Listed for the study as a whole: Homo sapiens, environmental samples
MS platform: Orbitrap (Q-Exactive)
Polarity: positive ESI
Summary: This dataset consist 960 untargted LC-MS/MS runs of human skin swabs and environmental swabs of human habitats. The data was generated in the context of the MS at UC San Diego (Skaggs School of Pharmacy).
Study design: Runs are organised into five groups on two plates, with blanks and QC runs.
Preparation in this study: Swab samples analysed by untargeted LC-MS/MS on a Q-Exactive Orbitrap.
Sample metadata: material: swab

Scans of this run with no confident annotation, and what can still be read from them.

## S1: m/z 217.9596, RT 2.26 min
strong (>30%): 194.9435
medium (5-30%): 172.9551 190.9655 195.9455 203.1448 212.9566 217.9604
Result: Likely inorganic or metal-containing ion. Estimated probability 0.80.

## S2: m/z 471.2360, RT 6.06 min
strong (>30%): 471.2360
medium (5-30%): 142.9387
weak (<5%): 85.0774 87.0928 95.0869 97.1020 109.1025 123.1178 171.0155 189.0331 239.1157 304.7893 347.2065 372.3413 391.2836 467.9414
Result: Fragments with one fitting formula: 123.1178 C9H15+, 97.1020 C7H13+. No confident formula. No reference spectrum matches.

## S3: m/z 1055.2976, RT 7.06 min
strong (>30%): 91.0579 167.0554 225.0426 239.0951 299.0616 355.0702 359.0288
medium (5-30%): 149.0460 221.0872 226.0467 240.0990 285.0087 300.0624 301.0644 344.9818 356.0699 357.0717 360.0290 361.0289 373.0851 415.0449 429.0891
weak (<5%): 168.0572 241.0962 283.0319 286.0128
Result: Likely siloxane background ion. Estimated probability 0.95.

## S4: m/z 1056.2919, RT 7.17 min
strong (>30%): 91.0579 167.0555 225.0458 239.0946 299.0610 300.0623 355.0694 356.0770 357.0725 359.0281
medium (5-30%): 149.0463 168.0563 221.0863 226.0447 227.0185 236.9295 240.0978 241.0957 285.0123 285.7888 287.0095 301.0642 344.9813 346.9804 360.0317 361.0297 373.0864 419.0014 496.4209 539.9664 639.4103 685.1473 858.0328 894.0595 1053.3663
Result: Likely siloxane background ion. Estimated probability 0.95.
